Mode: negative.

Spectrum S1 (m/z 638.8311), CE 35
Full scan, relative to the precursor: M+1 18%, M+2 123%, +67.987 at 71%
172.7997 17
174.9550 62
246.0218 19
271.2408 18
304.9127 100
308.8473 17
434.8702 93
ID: Likely inorganic or metal-containing ion. (p = 0.80). RT 753 s.

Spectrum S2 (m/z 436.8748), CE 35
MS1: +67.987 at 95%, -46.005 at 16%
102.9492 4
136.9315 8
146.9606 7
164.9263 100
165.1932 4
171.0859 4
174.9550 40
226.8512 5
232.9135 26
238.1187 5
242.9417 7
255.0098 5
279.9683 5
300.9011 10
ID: Likely inorganic or metal-containing ion. (p = 0.80). RT 754 s.

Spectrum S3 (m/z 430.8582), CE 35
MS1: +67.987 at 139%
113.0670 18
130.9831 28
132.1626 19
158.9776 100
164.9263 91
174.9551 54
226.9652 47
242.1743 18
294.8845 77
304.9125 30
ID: Likely inorganic or metal-containing ion. (p = 0.80). RT 754 s.

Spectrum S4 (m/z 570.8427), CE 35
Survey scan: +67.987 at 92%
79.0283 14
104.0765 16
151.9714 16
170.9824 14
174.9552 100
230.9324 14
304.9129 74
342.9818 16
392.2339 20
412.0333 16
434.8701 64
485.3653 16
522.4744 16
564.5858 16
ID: Likely inorganic or metal-containing ion. (p = 0.80). RT 757 s.

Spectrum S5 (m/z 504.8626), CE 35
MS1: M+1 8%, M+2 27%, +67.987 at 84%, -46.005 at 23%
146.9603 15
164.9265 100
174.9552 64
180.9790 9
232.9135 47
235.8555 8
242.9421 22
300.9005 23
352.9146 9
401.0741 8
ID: Likely inorganic or metal-containing ion. (p = 0.80). RT 758 s.

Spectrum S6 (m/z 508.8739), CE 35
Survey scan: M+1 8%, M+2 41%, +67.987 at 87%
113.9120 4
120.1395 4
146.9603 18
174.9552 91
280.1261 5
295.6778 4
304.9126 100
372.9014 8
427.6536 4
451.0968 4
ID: Likely inorganic or metal-containing ion. (p = 0.80). RT 758 s.

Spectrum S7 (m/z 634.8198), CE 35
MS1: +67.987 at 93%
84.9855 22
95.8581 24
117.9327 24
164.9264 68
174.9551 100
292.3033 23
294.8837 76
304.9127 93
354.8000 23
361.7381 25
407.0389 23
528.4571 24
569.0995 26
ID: Likely inorganic or metal-containing ion. (p = 0.80). RT 759 s.

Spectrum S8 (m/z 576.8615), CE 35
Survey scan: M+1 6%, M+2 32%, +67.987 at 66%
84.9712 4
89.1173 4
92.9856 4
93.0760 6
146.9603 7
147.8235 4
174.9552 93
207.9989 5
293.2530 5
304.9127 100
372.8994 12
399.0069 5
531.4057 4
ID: Likely inorganic or metal-containing ion. (p = 0.80). RT 761 s.

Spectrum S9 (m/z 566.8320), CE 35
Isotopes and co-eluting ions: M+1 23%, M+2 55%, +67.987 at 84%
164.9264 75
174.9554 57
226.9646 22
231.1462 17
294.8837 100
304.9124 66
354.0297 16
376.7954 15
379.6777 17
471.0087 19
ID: Likely inorganic or metal-containing ion. (p = 0.80). RT 763 s.

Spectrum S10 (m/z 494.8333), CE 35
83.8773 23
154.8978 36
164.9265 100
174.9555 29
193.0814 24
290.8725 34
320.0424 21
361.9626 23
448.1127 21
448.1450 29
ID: Likely inorganic or metal-containing ion. (p = 0.65) The spectrum may be mixed. RT 764 s.

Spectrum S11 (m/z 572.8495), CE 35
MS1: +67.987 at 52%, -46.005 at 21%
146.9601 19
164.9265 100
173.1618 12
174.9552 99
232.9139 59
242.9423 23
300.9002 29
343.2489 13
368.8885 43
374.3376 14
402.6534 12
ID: Likely inorganic or metal-containing ion. (p = 0.80). RT 765 s.

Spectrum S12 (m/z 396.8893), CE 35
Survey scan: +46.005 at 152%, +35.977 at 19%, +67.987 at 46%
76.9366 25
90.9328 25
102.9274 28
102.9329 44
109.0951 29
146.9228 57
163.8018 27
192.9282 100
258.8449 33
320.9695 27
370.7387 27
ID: Likely inorganic or metal-containing ion. (p = 0.65). RT 768 s.

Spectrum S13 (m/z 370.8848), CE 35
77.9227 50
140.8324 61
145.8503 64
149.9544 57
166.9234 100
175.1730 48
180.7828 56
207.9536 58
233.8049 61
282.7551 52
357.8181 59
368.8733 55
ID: Likely inorganic or metal-containing ion. (p = 0.65) The spectrum may be mixed. RT 769 s.

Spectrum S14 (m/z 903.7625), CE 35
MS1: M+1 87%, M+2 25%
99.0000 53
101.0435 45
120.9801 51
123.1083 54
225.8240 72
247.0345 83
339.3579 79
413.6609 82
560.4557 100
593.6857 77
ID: Ion formula probably C56H103O8-. This scan alone may not settle the call. Some main peaks are unassigned, so the spectrum may be mixed. RT 770 s.

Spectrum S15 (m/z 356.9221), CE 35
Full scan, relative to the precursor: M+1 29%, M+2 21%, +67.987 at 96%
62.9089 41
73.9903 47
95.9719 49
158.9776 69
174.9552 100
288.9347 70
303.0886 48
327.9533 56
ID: Likely inorganic or metal-containing ion. (p = 0.65). RT 771 s.

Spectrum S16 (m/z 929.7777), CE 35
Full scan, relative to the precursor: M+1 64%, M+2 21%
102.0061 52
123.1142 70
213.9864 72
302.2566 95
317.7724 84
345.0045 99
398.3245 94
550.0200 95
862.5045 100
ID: Ion formula probably C58H105O8-. This scan alone may not settle the call. Some main peaks are unassigned, so the spectrum may be mixed. RT 773 s.

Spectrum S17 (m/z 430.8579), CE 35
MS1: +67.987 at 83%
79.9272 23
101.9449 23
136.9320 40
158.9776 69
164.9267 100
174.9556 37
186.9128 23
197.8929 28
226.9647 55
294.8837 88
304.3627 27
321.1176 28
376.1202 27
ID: Likely inorganic or metal-containing ion. (p = 0.80). RT 775 s.

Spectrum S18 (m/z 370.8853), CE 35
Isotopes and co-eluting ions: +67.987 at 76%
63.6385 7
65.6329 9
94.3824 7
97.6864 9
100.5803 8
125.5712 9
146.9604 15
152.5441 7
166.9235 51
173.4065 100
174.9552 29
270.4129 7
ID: Likely inorganic or metal-containing ion. This scan alone may not settle the call. (p = 0.78). RT 776 s.

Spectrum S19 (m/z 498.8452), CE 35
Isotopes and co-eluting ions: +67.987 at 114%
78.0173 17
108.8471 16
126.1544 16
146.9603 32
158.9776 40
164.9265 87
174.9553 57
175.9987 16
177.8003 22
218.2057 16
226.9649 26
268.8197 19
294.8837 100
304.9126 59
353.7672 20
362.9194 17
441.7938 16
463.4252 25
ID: Likely inorganic or metal-containing ion. (p = 0.80). RT 777 s.

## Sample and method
Organism or sample type: Homo sapiens
Instrument: Obitrap ID-X Tribrid
Material: tibial bone
Clinical group: deceased body donor
Decomposition stage: Fresh
Time: 2-10 days (fresh, pre-placement)
Method: HILIC, negative ESI, metabolomics
Project: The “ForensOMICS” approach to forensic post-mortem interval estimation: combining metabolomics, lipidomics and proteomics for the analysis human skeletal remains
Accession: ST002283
